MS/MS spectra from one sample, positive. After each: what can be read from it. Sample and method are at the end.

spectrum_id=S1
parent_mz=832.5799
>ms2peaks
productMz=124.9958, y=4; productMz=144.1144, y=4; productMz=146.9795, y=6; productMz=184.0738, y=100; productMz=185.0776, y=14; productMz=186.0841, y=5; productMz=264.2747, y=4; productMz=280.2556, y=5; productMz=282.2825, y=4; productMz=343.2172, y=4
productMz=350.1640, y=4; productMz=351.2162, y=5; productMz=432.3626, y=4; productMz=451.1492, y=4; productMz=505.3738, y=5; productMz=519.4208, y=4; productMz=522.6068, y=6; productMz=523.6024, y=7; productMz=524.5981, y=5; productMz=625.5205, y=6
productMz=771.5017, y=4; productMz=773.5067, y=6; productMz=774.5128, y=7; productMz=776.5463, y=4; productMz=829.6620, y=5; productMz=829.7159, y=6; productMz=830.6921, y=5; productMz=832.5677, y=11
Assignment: Probably PC 40:7, C48H82NO8P, as [M+H]+. Estimated probability 0.74. Retention time: 528 s.
Peak assignments: 184.0738: C5H15NO4P+; 351.2162: C20H31O5+; 625.5205: C41H69O4+; 773.5067: C45H74O8P+ loss of C3H9N

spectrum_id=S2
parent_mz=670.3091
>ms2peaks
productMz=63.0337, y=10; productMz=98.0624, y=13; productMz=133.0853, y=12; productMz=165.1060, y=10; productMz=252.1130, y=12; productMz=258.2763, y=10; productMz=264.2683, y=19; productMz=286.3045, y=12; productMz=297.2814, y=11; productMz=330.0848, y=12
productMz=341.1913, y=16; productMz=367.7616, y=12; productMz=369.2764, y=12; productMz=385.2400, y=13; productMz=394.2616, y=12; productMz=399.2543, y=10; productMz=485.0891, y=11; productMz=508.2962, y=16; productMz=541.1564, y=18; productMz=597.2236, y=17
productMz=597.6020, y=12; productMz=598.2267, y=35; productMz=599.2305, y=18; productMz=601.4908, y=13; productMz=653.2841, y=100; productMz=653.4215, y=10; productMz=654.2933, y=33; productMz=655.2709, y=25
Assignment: Precursor loses NH3 to 653.2841. Ranked ion formulas (unconfirmed): C38H44N3O8+, score 0.14. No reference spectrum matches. Retention time: 514 s.

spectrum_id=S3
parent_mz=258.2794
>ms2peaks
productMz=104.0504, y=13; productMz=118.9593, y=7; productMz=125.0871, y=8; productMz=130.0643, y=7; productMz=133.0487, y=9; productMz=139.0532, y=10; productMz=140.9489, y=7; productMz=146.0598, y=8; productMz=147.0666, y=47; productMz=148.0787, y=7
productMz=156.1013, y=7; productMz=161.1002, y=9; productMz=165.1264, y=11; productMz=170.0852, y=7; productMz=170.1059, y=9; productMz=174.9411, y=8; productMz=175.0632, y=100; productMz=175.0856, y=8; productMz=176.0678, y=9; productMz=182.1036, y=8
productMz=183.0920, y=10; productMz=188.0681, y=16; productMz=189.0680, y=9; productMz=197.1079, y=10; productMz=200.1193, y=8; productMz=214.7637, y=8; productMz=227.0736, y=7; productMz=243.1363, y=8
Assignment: Best ion formula, uncertain: C16H36NO+. Much of the strong signal is not assigned to this ion. Retention time: 519 s.

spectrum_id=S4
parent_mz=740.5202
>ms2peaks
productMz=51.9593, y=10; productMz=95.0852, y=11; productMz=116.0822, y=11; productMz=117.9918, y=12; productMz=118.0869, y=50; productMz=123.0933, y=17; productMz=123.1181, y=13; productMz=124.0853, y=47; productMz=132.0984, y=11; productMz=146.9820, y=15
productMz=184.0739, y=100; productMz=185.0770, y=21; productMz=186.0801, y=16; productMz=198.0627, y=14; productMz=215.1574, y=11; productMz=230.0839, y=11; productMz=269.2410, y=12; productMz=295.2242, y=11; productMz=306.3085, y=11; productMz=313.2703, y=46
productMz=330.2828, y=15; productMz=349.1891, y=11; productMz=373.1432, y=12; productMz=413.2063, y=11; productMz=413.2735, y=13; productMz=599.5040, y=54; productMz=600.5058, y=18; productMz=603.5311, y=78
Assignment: Best ion formula, uncertain: C41H75NO8P+. Likely class: Glycerophospholipids. Estimated probability 0.83. Retention time: 541 s.
Peak assignments: 95.0852: C7H11+; 118.0869: C5H12NO2+; 184.0739: C5H15NO4P+; 349.1891: C19H27NO5+•; 413.2063: C21H34O6P+; 599.5040: C39H67O4+ loss of C2H8NO4P; 603.5311: C39H71O4+ loss of C2H4NO4P

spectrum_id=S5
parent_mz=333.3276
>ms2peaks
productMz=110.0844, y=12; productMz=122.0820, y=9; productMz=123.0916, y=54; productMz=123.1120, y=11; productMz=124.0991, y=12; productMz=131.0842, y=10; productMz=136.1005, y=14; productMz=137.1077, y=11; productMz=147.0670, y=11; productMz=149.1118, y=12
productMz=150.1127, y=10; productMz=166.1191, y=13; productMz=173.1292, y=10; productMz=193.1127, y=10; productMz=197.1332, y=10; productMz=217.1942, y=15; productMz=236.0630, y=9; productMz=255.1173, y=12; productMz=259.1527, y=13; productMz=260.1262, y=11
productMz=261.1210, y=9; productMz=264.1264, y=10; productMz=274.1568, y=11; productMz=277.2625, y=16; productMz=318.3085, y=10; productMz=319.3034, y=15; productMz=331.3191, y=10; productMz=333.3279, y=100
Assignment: Best ion formula, uncertain: C22H41N2+. A better scan would help confirm this. Retention time: 602 s.

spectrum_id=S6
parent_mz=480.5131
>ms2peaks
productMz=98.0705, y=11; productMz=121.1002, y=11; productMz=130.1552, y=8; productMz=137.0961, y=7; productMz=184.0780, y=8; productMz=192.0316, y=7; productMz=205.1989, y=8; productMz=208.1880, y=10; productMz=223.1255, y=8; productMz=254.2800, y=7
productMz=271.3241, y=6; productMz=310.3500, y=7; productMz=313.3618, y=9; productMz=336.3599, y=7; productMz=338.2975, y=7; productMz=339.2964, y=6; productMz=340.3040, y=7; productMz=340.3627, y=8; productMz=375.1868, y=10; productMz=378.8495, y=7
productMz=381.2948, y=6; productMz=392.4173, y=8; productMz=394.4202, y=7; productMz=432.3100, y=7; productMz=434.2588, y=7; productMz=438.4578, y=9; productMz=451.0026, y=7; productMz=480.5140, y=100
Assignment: Best ion formula, uncertain: C32H66NO+. Retention time: 569 s.

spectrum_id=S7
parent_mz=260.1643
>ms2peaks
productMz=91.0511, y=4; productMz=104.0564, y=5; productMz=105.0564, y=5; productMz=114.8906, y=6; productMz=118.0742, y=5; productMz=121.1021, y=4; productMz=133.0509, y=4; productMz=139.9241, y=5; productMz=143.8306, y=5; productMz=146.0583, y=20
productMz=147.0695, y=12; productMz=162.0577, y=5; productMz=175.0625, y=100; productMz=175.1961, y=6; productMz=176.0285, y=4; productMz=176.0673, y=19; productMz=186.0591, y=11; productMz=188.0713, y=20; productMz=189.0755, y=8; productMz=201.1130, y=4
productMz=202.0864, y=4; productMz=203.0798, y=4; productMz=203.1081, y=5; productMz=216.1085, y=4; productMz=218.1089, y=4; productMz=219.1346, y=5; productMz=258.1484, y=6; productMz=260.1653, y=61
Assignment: [M+H]+ of C16H21NO2; best candidate, uncertain: 2-heptyl-3-hydroxy-4(1H)-Quinolone, CCCCCCCc1nc2ccccc2c(O)c1O. Likely class: Quinolines and derivatives. A better scan would help confirm this. Estimated probability 0.66. Retention time: 579 s.
Peak assignments: 121.1021: C9H13+ loss of C7H9NO2; 175.0625: C10H9NO2+•; 188.0713: C11H10NO2+ loss of C5H12; 202.0864: C12H12NO2+ loss of C4H10; 260.1653: C16H22NO2+ (precursor)
Candidates for C16H21NO2 [M+H]+, with the chance of each: 0.66 2-heptyl-3-hydroxy-4(1H)-Quinolone, CCCCCCCc1nc2ccccc2c(O)c1O; 0.34 none of these

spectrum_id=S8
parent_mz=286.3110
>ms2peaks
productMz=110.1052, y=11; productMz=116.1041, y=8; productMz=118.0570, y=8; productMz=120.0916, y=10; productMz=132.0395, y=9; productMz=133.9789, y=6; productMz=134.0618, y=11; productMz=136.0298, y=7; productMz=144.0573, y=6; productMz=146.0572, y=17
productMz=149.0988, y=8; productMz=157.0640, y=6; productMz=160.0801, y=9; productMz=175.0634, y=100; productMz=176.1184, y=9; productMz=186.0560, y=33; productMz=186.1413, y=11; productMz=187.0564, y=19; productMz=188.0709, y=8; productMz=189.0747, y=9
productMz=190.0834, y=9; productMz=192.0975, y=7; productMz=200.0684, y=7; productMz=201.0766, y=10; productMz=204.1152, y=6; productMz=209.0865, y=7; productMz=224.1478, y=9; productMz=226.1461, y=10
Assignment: Formula: undetermined. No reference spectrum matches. Retention time: 592 s.

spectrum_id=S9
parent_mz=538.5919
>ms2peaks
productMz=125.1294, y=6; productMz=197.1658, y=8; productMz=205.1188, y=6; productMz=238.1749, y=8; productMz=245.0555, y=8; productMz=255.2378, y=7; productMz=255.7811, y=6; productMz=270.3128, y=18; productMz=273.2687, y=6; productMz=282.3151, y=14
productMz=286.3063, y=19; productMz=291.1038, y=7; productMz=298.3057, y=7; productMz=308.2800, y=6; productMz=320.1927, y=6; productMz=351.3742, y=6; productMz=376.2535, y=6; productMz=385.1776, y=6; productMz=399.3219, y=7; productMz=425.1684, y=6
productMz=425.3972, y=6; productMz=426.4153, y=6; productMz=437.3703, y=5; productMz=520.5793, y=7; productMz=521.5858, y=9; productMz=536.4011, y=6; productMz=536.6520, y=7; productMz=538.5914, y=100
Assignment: Best ion formula, uncertain: C36H76NO+. Retention time: 518 s.

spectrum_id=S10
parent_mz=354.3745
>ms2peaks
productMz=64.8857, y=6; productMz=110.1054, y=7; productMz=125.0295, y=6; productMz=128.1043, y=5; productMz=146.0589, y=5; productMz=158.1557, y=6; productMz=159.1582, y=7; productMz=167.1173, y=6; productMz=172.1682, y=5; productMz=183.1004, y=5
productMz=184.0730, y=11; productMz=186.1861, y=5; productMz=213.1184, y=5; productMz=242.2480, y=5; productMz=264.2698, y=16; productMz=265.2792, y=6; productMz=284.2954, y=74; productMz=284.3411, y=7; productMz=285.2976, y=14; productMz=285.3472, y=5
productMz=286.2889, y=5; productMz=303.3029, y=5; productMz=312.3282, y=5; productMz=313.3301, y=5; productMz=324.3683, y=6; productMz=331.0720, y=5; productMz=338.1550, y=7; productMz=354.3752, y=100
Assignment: Likely formula C23H47NO ([M+H]+, ion C23H48NO+). Estimated probability 0.74. Retention time: 568 s.
Peak assignments: 172.1682: C10H22NO+ loss of C13H26; 186.1861: C11H24NO+ loss of C12H24; 242.2480: C15H32NO+ loss of C8H16; 284.2954: C18H38NO+ loss of C5H10; 354.3752: C23H48NO+ (precursor)

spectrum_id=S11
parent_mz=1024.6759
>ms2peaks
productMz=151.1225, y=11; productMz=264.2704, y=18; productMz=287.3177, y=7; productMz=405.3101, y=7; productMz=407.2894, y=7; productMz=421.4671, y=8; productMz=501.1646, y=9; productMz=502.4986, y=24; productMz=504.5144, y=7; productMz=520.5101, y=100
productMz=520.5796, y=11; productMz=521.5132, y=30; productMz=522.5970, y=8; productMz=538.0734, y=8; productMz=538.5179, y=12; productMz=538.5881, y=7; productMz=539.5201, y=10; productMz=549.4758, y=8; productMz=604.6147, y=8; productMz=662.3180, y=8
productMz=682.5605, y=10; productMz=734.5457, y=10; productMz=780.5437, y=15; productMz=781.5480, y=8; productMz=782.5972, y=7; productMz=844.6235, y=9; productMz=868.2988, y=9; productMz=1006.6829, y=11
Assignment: Likely formula C52H97NO18 ([M+H]+, ion C52H98NO18+). Much of the strong signal is not assigned to this ion. Retention time: 547 s.

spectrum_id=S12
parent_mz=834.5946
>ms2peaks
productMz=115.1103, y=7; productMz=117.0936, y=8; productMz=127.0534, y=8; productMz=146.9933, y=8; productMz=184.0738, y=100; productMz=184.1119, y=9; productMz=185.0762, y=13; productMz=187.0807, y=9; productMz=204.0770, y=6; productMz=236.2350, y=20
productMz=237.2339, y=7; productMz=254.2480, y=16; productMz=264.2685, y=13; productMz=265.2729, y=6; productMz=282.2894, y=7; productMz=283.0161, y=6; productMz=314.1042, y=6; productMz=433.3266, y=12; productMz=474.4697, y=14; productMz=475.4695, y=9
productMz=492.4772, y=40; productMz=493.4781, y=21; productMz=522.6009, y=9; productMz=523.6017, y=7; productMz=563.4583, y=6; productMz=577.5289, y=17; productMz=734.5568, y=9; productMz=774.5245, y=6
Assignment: A weak lead: PC 40:6, C48H84NO8P, [M+H]+. A better scan would help confirm this. Estimated probability 0.56. Retention time: 519 s.
Peak assignments: 127.0534: C10H7+; 184.0738: C5H15NO4P+; 184.1119: C13H14N+; 204.0770: C8H15NO3P+; 254.2480: C16H32NO+; 264.2685: C18H34N+; 283.0161: C15H8O4P+; 492.4772: C32H62NO2+; 493.4781: C36H61+; 563.4583: C35H64O3P+; 577.5289: C34H74O4P+

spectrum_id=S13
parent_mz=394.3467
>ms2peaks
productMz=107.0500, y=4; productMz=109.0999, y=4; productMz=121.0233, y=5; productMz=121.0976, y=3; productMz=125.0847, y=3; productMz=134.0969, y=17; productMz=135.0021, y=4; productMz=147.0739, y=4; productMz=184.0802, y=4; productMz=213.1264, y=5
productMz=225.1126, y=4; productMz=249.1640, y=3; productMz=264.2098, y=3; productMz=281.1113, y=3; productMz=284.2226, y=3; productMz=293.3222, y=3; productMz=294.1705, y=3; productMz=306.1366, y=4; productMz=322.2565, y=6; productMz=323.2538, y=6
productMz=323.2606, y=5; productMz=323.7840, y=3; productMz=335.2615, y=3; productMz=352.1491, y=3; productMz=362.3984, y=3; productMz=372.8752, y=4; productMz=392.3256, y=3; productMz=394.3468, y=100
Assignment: The ion is C28H44N+. A better scan would help confirm this. Retention time: 584 s.

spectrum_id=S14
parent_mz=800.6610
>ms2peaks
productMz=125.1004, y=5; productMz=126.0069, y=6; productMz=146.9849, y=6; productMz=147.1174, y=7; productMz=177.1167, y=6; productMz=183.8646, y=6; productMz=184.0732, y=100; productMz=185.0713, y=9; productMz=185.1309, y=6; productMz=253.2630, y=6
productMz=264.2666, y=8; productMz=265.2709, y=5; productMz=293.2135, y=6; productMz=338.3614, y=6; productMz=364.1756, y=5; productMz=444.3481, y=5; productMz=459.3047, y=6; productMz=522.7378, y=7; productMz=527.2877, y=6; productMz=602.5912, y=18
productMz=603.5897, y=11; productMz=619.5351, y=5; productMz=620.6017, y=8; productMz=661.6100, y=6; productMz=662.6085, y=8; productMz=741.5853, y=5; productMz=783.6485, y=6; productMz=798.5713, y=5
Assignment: Likely formula C45H87N2O6P ([M+NH4]+, ion C45H91N3O6P+). Estimated probability 0.74. Retention time: 573 s.
Peak assignments: 146.9849: C4H4O4P+; 147.1174: C11H15+; 184.0732: C5H15NO4P+; 253.2630: C16H33N2+; 264.2666: C18H34N+; 741.5853: C42H82N2O6P+ loss of C3H9N

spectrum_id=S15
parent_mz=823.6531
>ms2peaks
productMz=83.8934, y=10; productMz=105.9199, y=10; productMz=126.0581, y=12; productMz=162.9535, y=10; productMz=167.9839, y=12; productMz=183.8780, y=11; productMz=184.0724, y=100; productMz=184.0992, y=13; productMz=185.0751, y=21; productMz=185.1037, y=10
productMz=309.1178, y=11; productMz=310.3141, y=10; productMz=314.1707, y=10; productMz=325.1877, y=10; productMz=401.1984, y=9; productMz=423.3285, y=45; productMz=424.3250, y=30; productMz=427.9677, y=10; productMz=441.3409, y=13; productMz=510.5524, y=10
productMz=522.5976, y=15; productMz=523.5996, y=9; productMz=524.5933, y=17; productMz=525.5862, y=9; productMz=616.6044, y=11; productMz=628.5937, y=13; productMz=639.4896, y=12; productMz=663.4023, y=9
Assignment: A weak lead: PS O-38:0, C44H88NO9P, [M+NH4]+. Estimated probability 0.53. Retention time: 527 s.
Peak assignments: 162.9535: C2N2O5P+; 184.0724: C5H15NO4P+; 184.0992: C12H12N2+•; 185.1037: C5H18N2O3P+; 314.1707: C12H29NO6P+; 325.1877: C13H30N2O5P+; 522.5976: C36H76N+; 616.6044: C41H78NO2+

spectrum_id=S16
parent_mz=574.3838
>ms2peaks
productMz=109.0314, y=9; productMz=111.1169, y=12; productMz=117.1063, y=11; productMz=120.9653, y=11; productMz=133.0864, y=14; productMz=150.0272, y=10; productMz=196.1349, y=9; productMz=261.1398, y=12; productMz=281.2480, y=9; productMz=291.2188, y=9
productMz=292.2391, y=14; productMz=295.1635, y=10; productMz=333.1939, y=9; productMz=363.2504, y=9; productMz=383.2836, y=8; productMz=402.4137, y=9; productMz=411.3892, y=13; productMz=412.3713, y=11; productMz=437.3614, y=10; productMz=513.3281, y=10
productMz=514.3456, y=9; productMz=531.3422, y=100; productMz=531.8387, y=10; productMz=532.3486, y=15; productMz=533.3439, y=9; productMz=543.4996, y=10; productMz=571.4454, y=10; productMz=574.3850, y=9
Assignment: Best ion formula, uncertain: C28H58NNaO7P+. Likely class: Glycerophospholipids. Estimated probability 0.57. Retention time: 523 s.
Peak assignments: 111.1169: C8H15+; 281.2480: C18H33O2+; 513.3281: C26H51NaO6P+ loss of C2H7NO; 531.3422: C26H53NaO7P+ loss of C2H5N; 574.3850: C28H58NNaO7P+ (precursor)

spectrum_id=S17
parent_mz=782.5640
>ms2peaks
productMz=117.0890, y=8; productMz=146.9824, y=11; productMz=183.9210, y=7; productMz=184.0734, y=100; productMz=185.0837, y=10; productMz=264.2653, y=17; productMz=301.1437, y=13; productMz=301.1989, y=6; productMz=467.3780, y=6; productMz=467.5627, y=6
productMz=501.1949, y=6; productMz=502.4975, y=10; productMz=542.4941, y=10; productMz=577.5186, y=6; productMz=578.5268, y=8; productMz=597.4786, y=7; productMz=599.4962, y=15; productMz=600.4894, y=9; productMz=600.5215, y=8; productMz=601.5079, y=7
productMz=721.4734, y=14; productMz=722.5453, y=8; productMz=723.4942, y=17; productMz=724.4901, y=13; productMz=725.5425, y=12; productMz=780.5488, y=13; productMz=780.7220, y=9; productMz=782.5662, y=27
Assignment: Best ion formula, uncertain: C42H82NNaO8P+. Estimated probability 0.57. Retention time: 599 s.
Peak assignments: 146.9824: C2H5NaO4P+; 185.0837: C12H11NO+•; 264.2653: C16H35NNa+; 301.1437: C18H21O4+; 542.4941: C36H64NO2+; 722.5453: C40H78NNaO6P+ loss of C2H4O2; 723.4942: C39H73NaO8P+ loss of C3H9N; 724.4901: C38H72NNaO8P+ loss of C4H10; 782.5662: C42H82NNaO8P+ (precursor)

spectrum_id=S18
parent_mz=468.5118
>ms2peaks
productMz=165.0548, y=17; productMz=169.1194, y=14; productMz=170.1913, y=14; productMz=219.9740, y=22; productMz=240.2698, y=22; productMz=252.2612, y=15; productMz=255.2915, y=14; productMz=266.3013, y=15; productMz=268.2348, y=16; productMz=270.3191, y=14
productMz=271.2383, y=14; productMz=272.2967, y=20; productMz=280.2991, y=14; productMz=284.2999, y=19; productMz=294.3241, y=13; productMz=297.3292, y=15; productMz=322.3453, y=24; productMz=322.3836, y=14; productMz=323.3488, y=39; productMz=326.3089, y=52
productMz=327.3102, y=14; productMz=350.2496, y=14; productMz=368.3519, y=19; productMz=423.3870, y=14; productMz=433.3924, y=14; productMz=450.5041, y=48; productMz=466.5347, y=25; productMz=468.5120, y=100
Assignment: Best ion formula, uncertain: C31H66NO+. A better scan would help confirm this. Much of the strong signal is not assigned to this ion. Retention time: 555 s.

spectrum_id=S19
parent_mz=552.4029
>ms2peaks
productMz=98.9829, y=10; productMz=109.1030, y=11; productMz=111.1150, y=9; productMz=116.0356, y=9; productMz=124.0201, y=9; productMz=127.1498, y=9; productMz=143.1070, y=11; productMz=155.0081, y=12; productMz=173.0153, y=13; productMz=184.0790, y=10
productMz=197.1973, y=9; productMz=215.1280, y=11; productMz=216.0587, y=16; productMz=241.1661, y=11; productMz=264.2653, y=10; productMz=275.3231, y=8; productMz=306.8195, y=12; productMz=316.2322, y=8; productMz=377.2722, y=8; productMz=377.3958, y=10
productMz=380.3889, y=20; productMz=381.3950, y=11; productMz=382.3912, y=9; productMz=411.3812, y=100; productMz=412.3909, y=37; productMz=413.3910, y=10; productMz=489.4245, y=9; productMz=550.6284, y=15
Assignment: Best ion formula, uncertain: C28H59NO7P+. Likely class: Glycerophospholipids. Estimated probability 0.87. Retention time: 517 s.
Peak assignments: 143.1070: C8H15O2+; 215.1280: C11H19O4+; 380.3889: C25H50NO+ loss of C3H9O6P; 411.3812: C26H51O3+ loss of C2H8NO4P

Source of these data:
Study organism: Pseudomonas aeruginosa group
Acquired on: maXis
Setting: pH 5.5
Health: cystic fibrosis
Material: sputum culture in artificial CF medium
Study: WinCF pH Experiments
